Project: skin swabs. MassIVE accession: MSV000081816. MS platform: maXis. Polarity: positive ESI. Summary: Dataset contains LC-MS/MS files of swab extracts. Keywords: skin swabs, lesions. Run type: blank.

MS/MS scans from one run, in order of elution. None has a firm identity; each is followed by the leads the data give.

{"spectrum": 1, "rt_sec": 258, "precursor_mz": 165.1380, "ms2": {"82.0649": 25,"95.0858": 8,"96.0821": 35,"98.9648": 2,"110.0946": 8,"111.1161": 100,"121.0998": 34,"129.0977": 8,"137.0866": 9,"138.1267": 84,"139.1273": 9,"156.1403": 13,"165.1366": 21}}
Ion C10H17N2+, likely [M+H]+ of C10H16N2; structure open. (p = 0.83).
Fragment ions: 82.0649: C5H8N+; 95.0858: C7H11+; 96.0821: C6H10N+; 110.0946: C7H12N+; 111.1161: C8H15+; 121.0998: C9H13+; 138.1267: C9H16N+; 165.1366: C10H17N2+ precursor
Structure candidates for C10H16N2 [M+H]+, most likely first: 2,5-diisocyano-2,4-dimethylhexane, [C-]#[N+]C(C)C(C)CC(C)(C)[N+]#[C-], p=8%; 2,5-diisocyano-2,5-dimethylhexane, [C-]#[N+]C(C)(C)CCC(C)(C)[N+]#[C-], p=5%; other, p=87%

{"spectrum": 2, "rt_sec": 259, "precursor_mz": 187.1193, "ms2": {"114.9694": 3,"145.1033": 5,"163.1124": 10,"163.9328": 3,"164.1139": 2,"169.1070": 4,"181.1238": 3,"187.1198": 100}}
Tentative composition C10H16N2Na+. This ion alone may not settle the call.

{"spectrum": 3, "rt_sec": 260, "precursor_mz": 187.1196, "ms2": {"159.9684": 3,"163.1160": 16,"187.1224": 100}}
Tentative composition C10H16N2Na+. This ion alone may not settle the call.

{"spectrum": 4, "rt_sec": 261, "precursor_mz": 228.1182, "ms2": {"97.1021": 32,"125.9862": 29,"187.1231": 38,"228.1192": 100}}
Ion formula C9H19NNaO4+; adduct and structure open. This ion alone may not settle the call.

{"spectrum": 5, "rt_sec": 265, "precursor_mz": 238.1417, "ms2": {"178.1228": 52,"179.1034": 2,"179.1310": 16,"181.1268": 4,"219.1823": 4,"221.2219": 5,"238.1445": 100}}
Tentative composition C13H20NO3+. (p = 0.66).
Fragment ions: 178.1228: C11H16NO+; 238.1445: C13H20NO3+ precursor

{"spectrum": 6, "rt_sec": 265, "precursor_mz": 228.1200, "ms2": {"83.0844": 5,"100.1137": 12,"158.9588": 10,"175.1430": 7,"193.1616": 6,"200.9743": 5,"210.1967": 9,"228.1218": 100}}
Tentative composition C9H19NNaO4+. This ion alone may not settle the call.

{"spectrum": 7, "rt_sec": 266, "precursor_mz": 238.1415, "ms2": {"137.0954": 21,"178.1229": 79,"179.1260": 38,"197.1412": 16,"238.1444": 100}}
Tentative composition C13H20NO3+. This scan alone may not settle the call. (p = 0.84).
Fragment ions: 137.0954: C9H13O+; 178.1229: C11H16NO+; 238.1444: C13H20NO3+ precursor

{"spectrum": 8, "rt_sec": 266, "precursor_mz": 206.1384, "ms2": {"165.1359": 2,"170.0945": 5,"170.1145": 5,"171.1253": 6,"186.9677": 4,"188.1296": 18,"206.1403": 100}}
Tentatively Dexpanthenol, CC(C)(CO)C(O)C(=O)NCCCO (C9H19NO4, [M+H]+). (p = 0.52).
Fragment ions: 188.1296: C9H18NO3+; 206.1403: C9H20NO4+ precursor
Structure candidates for C9H19NO4 [M+H]+, most likely first: Dexpanthenol, CC(C)(CO)C(O)C(=O)NCCCO, p=52%; 2-propylazepane-3,4,5,6-tetrol, CCCC1NCC(O)C(O)C(O)C1O, p=4%; 2-(hydroxymethyl)-6-propylpiperidine-3,4,5-triol, CCCC1NC(CO)C(O)C(O)C1O, p=4%; CCCC(O)C1NC(CO)C(O)C1O, p=4%; other, p=36%

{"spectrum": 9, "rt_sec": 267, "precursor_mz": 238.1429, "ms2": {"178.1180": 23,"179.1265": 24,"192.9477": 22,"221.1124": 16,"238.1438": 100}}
Tentative composition C13H20NO3+. This scan alone may not settle the call.

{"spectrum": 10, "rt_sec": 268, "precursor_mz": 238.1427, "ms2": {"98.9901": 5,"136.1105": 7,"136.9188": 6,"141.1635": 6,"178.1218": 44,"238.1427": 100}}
Ion C13H20NO3+, likely [M+H]+ of C13H19NO3; structure open. This scan alone may not settle the call. (p = 0.72).
Fragment ions: 136.1105: C9H14N+; 178.1218: C11H16NO+; 238.1427: C13H20NO3+ precursor

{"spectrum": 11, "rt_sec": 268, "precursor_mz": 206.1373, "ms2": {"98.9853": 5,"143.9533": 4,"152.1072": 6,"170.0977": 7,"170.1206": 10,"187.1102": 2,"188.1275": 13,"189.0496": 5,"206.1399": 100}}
Tentative composition C9H20NO4+.

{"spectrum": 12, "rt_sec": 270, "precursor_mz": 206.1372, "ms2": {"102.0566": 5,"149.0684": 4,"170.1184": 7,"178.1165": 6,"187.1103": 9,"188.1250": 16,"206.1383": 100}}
Tentative composition C9H20NO4+.

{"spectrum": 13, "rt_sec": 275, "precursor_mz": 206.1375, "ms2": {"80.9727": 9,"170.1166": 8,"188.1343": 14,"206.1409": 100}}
Ion formula C9H20NO4+; adduct and structure open. This scan alone may not settle the call.

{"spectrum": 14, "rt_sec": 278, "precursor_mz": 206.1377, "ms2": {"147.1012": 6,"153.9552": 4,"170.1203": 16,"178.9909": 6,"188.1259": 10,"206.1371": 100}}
Tentative composition C9H20NO4+.

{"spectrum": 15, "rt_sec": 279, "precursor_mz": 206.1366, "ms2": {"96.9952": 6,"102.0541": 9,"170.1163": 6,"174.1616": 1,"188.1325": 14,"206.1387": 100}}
Tentative composition C9H20NO4+.

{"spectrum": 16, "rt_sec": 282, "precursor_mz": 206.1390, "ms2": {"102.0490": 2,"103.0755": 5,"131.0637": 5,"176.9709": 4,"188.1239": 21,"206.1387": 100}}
Tentative composition C9H20NO4+.
